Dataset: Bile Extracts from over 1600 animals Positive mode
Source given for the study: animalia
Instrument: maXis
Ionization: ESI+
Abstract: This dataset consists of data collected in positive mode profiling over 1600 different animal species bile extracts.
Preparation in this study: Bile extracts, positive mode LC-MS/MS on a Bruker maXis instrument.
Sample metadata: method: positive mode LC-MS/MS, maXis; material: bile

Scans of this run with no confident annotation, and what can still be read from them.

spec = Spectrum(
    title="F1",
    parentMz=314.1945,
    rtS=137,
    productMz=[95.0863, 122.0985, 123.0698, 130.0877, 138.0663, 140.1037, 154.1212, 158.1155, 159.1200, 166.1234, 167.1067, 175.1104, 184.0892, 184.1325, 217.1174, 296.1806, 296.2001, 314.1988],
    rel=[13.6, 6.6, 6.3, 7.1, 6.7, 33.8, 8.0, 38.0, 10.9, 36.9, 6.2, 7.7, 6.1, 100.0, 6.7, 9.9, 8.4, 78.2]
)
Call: Small ions: 95.0863 C7H11+.

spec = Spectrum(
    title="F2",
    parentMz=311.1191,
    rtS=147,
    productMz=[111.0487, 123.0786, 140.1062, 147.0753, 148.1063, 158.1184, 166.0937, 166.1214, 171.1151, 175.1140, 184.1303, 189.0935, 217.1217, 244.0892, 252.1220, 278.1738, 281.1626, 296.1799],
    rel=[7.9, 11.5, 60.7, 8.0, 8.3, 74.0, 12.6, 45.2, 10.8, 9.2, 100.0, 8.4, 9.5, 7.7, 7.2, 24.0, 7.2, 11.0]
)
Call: Small ions: 158.1184 C8H16NO2+, 147.0753 C5H11N2O3+.

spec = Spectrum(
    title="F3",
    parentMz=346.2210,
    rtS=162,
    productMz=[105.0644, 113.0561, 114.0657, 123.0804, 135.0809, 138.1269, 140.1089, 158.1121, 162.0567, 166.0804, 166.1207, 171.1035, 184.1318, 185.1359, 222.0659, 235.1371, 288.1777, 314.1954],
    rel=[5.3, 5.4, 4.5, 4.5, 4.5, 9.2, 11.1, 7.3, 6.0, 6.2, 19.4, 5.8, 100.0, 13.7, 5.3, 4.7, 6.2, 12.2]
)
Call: Neutral losses: CH4O to 314.1954. Small ions: 138.1269 C9H16N+.

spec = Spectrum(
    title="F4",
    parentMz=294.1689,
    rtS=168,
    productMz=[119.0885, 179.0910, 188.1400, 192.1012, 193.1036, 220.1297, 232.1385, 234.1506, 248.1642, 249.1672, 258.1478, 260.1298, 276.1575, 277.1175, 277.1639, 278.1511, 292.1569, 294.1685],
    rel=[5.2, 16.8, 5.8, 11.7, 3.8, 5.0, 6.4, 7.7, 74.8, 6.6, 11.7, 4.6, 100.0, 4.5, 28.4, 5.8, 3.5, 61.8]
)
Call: Tentative composition C16H24NO4+. (p = 0.86).
Fragment ions: 192.1012 = C11H14NO2+ | 248.1642 = C15H22NO2+ loss of CH2O2 | 258.1478 = C16H20NO2+ loss of 2 H2O | 276.1575 = C16H22NO3+ loss of H2O | 294.1685 = C16H24NO4+ (precursor)

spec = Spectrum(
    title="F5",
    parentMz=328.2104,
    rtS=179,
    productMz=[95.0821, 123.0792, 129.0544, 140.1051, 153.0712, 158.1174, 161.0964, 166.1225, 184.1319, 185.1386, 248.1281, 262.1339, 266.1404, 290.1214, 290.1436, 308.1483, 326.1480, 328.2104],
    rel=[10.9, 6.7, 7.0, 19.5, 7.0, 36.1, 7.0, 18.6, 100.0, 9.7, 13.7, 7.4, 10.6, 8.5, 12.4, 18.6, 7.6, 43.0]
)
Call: Tentative composition C17H30NO5+. (p = 0.80).
Fragment ions: 123.0792 = C8H11O+ | 129.0544 = C6H9O3+ | 158.1174 = C8H16NO2+ | 161.0964 = C11H13O+ | 166.1225 = C10H16NO+ | 184.1319 = C10H18NO2+ | 248.1281 = C14H18NO3+ loss of C3H12O2 | 328.2104 = C17H30NO5+ (precursor)

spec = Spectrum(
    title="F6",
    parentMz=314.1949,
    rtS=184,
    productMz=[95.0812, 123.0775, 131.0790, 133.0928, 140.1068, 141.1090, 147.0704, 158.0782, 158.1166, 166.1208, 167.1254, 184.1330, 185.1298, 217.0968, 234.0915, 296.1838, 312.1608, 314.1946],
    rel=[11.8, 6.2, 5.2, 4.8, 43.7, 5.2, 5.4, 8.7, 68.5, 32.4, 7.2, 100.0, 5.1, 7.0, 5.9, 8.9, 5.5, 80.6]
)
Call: Ranked ion formulas (unconfirmed): C16H28NO5+, score 0.89. If right, neutral C16H27NO5, [M+H]+. If C16H28NO5+: fragments: 296.1838 C16H26NO4+, 184.1330 C10H18NO2+, 158.1166 C8H16NO2+, 140.1068 C8H14NO+.

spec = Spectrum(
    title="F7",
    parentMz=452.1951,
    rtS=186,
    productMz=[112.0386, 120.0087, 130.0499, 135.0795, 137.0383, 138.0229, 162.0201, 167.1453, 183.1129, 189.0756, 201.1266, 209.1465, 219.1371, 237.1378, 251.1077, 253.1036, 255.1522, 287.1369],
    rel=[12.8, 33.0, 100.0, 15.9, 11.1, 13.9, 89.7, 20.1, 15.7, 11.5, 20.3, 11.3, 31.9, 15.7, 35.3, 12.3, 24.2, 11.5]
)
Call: Small ions: 130.0499 C5H8NO3+, 112.0386 C5H6NO2+.

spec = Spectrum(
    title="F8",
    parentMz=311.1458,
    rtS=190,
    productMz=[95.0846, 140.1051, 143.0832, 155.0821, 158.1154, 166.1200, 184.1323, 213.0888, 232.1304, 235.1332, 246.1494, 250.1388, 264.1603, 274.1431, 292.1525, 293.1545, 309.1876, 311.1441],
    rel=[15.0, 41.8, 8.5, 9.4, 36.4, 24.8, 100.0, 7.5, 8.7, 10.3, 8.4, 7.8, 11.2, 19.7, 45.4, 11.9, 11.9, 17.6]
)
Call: No annotation.

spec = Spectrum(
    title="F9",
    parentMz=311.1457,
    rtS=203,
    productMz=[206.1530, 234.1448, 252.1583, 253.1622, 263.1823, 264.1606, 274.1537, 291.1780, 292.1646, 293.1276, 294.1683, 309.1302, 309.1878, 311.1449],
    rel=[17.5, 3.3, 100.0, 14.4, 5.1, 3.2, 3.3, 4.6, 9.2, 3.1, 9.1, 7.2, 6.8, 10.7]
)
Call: Tentative composition C16H23O6+. A better scan would help confirm this. Some main peaks are unassigned, so the spectrum may be mixed.

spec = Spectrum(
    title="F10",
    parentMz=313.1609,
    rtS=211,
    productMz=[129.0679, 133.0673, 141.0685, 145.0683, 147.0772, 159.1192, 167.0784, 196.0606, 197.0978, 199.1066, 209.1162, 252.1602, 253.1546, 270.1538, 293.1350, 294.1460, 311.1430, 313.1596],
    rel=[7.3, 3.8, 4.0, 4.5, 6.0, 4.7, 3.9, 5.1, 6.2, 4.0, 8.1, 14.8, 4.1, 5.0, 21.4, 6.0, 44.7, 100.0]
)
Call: Neutral losses: HNCO to 270.1538.

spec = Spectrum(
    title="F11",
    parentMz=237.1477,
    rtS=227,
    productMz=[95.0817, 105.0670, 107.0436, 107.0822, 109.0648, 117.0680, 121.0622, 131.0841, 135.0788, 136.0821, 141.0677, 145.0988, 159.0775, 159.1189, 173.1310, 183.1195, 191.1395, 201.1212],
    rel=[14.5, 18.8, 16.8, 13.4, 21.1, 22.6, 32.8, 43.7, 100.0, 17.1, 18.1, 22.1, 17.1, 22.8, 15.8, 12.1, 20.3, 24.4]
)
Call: The ion is C14H21O3+. Some main peaks are unassigned, so the spectrum may be mixed.

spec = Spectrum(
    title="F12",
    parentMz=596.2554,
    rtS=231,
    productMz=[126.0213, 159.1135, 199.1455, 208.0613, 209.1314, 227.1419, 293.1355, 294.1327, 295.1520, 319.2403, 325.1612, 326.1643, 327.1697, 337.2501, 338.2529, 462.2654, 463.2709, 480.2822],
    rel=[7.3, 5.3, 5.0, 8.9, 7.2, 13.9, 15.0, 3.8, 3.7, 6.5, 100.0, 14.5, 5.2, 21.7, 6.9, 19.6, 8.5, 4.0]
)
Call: Tentative composition C26H46NO10S2+. Likely class: Steroids and steroid derivatives. (p = 0.76).
Fragment ions: 126.0213 = C2H8NO3S+ | 208.0613 = C10H10NO4+ | 209.1314 = C16H17+ | 227.1419 = C16H19O+ | 293.1355 = C20H21S+ | 319.2403 = C24H31+ | 325.1612 = C21H25OS+ | 337.2501 = C24H33O+

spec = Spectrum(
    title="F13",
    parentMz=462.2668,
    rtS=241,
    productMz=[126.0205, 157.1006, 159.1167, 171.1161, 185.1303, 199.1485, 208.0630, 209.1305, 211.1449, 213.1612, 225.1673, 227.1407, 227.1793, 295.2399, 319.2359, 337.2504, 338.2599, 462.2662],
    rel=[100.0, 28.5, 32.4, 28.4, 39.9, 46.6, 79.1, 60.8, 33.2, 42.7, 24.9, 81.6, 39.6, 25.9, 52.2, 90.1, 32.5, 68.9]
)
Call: Tentative composition C26H40NO4S+. (p = 0.64).
Fragment ions: 157.1006 = C12H13+ | 159.1167 = C12H15+ | 171.1161 = C13H15+ | 199.1485 = C15H19+ | 208.0630 = C7H14NO4S+ | 225.1673 = C14H25S+ | 227.1793 = C17H23+ | 295.2399 = C22H31+ | 337.2504 = C24H33O+ | 338.2599 = C24H34O+• | 462.2662 = C26H40NO4S+ (precursor)

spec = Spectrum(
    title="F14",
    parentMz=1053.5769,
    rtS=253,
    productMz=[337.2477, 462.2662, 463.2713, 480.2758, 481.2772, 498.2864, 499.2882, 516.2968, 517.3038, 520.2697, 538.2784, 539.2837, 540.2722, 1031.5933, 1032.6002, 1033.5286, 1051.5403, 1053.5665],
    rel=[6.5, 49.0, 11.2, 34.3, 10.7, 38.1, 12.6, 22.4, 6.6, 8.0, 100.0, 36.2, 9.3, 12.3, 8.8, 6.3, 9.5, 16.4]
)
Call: The ion is C52H90N2NaO14S2+.

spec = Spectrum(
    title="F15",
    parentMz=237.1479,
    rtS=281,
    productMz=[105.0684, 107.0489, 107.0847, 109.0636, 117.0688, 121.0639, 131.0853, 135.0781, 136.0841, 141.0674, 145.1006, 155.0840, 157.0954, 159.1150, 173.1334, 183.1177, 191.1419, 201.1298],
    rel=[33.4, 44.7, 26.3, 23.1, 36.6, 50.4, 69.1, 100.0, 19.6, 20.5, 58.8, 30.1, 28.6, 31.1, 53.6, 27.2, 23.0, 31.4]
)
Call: The ion is C14H21O3+.

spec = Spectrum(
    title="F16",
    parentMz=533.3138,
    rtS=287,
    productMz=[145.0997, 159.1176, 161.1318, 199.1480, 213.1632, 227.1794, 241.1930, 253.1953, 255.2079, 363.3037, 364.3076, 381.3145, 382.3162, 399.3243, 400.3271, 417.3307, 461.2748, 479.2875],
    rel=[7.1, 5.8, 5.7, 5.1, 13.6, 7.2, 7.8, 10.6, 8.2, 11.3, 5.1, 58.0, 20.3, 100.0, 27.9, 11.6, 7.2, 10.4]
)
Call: The ion is C27H49O8S+. A better scan would help confirm this. Some main peaks are unassigned, so the spectrum may be mixed.

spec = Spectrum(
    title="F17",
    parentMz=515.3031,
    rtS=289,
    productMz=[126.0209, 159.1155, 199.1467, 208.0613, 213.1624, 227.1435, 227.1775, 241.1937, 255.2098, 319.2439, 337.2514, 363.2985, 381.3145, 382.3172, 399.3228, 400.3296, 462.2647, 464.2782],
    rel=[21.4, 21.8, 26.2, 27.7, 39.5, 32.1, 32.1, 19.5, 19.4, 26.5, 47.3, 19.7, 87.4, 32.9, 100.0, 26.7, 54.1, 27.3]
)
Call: The ion is C27H47O7S+. Likely class: Steroids and steroid derivatives. (p = 1.00).
Fragment ions: 159.1155 = C12H15+ | 199.1467 = C15H19+ | 213.1624 = C16H21+ | 227.1435 = C16H19O+ | 227.1775 = C17H23+ | 241.1937 = C18H25+ | 255.2098 = C19H27+ | 337.2514 = C24H33O+

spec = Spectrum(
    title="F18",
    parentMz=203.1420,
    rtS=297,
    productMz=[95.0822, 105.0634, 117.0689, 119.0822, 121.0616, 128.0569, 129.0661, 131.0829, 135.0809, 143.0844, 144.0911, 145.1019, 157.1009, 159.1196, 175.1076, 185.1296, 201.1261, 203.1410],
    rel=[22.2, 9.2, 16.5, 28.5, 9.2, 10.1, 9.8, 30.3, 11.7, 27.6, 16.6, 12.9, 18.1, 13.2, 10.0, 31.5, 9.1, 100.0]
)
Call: Tentative composition C14H19O+.

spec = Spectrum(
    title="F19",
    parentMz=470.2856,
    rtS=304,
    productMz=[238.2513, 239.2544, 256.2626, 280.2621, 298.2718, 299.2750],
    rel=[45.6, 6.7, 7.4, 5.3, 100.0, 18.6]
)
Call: Tentative composition C21H45NO8P+. (p = 0.53).
Fragment ions: 238.2513 = C16H32N+ | 256.2626 = C16H34NO+ | 280.2621 = C18H34NO+ | 298.2718 = C18H36NO2+

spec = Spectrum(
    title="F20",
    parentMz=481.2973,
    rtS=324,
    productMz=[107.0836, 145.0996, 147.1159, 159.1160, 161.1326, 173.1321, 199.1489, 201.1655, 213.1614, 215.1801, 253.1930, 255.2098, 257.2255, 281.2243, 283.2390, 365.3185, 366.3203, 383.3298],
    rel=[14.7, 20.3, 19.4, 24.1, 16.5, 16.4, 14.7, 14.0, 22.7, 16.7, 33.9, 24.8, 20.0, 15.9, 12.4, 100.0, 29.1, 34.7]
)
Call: Ion C27H45O5S+, likely [M+H-2H2O]+ of C27H48O7S; structure open. Likely class: Steroids and steroid derivatives. (p = 0.82).
Fragment ions: 147.1159 = C11H15+ | 159.1160 = C12H15+ | 161.1326 = C12H17+ | 173.1321 = C13H17+ | 199.1489 = C15H19+ | 201.1655 = C12H25S+ | 215.1801 = C16H23+ | 253.1930 = C19H25+ | 255.2098 = C19H27+ | 257.2255 = C19H29+ | 281.2243 = C21H29+ | 383.3298 = C27H43O+ loss of H2O4S

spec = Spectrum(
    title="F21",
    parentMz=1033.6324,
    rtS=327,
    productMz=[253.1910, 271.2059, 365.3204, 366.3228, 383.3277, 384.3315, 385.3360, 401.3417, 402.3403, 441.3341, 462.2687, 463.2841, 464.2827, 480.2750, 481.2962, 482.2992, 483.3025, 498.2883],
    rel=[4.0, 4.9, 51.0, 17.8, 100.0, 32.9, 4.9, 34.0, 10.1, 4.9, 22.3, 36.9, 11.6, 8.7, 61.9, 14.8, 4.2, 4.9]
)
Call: Tentative composition C54H97O14S2+. (p = 0.57).
Fragment ions: 271.2059 = C19H27O+ | 383.3277 = C27H43O+ | 441.3341 = C29H45O3+

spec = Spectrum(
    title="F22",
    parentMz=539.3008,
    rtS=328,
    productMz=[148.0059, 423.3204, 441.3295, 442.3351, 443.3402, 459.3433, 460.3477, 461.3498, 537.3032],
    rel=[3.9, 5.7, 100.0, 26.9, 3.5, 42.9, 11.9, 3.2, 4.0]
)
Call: The ion is C27H48NaO7S+. A better scan would help confirm this.

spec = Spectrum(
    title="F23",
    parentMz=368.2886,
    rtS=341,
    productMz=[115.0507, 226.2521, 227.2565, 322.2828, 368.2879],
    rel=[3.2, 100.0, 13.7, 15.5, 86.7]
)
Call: Neutral losses: CH2O2 to 322.2828. Ranked ion formulas (unconfirmed): C20H38N3O3+, score 0.42.

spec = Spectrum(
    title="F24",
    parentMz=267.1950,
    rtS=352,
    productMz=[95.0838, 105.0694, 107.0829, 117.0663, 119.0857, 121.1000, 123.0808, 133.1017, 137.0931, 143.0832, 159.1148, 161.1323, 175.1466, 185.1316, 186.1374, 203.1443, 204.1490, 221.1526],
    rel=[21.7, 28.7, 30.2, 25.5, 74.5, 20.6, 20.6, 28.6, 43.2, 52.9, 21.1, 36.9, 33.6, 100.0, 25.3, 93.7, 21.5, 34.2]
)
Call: Tentative composition C16H27O3+. This ion alone may not settle the call.

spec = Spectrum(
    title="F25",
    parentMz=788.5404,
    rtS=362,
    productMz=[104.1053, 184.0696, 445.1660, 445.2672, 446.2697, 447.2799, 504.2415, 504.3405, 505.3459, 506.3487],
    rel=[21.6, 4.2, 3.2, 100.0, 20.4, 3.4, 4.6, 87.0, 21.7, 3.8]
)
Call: Tentative composition C42H79NO10P+.
